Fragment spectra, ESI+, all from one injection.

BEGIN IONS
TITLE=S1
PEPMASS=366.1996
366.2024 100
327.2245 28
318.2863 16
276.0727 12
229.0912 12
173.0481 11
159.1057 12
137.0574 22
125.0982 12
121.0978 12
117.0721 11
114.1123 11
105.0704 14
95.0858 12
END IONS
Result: Ion formula probably C21H29NNaO3+. Another ion of the same compound would help confirm this. Much of the strong signal is not assigned to this ion. It comes off at 9.9 min.

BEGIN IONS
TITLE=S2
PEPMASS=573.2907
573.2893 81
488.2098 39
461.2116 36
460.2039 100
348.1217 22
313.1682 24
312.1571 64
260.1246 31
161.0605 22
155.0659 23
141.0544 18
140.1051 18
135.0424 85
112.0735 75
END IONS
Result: Ion formula probably C34H41N2O6+. It comes off at 9.8 min.

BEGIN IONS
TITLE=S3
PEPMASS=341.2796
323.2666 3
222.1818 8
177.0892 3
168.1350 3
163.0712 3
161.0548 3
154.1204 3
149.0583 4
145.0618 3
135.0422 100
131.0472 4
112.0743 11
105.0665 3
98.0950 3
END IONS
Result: Ion formula probably C24H37O+. A better scan would help confirm this. Much of the strong signal is not assigned to this ion. It comes off at 9.8 min.

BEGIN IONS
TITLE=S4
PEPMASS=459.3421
365.3225 5
349.2709 4 C22H37O3+
199.1416 4
191.1022 5
166.0898 8
165.0896 35 C10H13O2+
161.0912 8
159.1121 8
151.0640 5
150.0976 19
149.0940 100 C10H13O+
146.1059 5
145.0982 5
109.1016 6 C8H13+
END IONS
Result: Ion formula probably C29H47O4+. A better scan would help confirm this. (p = 0.86). It comes off at 9.8 min.

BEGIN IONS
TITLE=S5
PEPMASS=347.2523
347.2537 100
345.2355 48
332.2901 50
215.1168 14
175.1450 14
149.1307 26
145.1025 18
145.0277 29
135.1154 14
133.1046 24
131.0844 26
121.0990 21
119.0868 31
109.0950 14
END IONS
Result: Ion formula probably C20H36NaO3+. Another ion of the same compound would help confirm this. Much of the strong signal is not assigned to this ion. It comes off at 9.7 min.

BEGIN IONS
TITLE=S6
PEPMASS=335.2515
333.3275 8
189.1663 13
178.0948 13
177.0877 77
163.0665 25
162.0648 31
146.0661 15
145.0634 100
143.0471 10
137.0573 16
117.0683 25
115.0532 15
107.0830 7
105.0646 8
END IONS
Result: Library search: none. No confident formula. Low-mass fragments fit 115.0532 C9H7+, 105.0646 C3H9N2O2+. It comes off at 9.7 min.

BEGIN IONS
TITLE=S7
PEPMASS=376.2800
376.2794 53 C23H38NO3+ (precursor)
303.1911 21
177.0894 6 C11H13O2+
163.0720 21
149.0574 16
147.0789 9 C10H11O+
145.0609 7
137.0588 6 C8H9O2+
133.0611 7
124.0473 9
123.0426 100 C7H7O2+
121.0988 6
111.0440 6 C6H7O2+
107.0489 6 C7H7O+
END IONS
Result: Ion formula probably C23H38NO3+. A better scan would help confirm this. (p = 0.82). It comes off at 9.5 min.

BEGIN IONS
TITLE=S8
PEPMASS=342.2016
342.2032 31 C21H28NO3+ (precursor)
229.1176 16
220.1623 15
161.1330 10
161.0589 17 C10H9O2+
159.1134 9
155.0841 9 C12H11+
138.0886 13
136.0464 15
135.0426 100 C8H7O2+
131.0484 24 C9H7O+
121.1018 9
112.0749 10 C6H10NO+
107.0851 9 C8H11+
END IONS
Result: Composition C21H28NO3+; not identified further. Likely class: Benzodioxoles. A better scan would help confirm this. (p = 0.96). It comes off at 9.6 min.

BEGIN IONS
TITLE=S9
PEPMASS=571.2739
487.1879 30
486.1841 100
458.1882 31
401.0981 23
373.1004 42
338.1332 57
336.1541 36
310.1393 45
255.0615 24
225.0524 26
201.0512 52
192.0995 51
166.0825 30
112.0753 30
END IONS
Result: Composition C34H39N2O6+; not identified further. It comes off at 9.6 min.

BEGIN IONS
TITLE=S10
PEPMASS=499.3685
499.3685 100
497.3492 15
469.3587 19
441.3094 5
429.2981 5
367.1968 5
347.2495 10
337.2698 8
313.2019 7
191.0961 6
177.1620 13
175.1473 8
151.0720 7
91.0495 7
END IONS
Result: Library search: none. No confident formula. Losses from the precursor: CH2O to 469.3587. It comes off at 9.5 min.

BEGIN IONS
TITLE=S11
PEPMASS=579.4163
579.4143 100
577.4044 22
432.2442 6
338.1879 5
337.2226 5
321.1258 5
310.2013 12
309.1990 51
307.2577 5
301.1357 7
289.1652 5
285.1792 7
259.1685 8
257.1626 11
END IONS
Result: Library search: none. No confident formula. It comes off at 9.9 min.

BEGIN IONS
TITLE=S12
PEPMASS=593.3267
305.1830 2
303.1555 3
302.1532 21
301.1509 100 C17H21N2O3+
300.1390 3
299.1342 10
289.1497 2
273.1562 3
181.1010 5
180.0990 46
END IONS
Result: Composition C33H45N4O6+; not identified further. Likely class: Tetrapyrroles and derivatives. A better scan would help confirm this. (p = 0.96). It comes off at 9.6 min.

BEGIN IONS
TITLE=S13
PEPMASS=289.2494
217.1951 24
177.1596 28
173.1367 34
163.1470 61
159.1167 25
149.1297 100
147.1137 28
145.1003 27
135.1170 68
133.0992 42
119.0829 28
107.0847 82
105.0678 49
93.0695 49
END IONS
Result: Composition C20H33O+; not identified further. Much of the strong signal is not assigned to this ion. It comes off at 9.7 min.

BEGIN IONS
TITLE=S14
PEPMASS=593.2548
593.2584 34 C34H38N2NaO6+ (precursor)
591.3730 5
470.2618 10
309.1293 6
308.1217 16 C17H19NNaO3+
303.1534 5
302.1539 27
301.1504 100
300.1375 25
299.1356 93
273.1569 5
181.1033 15
180.0995 84
166.0839 8 C7H13NNaO2+
END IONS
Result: Ion formula probably C34H38N2NaO6+. (p = 0.54). It comes off at 9.6 min.
Possible structures (probability): Piperine, O=C(C=CC=Cc1ccc2c(c1)OCO2)N1CCCCC1 as [2M+Na]+: 0.18; Pipercyclobutanamide A(rel), O=C(C=CC1C(C=Cc2ccc3c(c2)OCO3)C(C(=O)N2CCCCC2)C1c1ccc2c(c1)OCO2)N1CCCCC1 as [M+Na]+: 0.03; something else: 0.79

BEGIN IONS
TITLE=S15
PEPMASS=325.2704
289.2498 47 C20H33O+ (2 H2O lost)
165.1255 42 C11H17O+
163.1456 40
161.1306 52 C12H17+
149.1301 54
147.1140 73
137.1303 54
135.1147 47
133.0999 45 C10H13+
123.1158 91 C9H15+
121.0998 53 C9H13+
109.0999 100 C8H13+
107.0849 52 C8H11+
95.0843 89 C7H11+
END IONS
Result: Ion formula probably C20H37O3+. (p = 0.74). It comes off at 9.7 min.

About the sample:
Source: Homo sapiens
MS platform: maXis
Study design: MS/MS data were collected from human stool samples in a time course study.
Material: stool
Method: maXis instrument, MS/MS
Project: Human Stool Study from Human Stool
MassIVE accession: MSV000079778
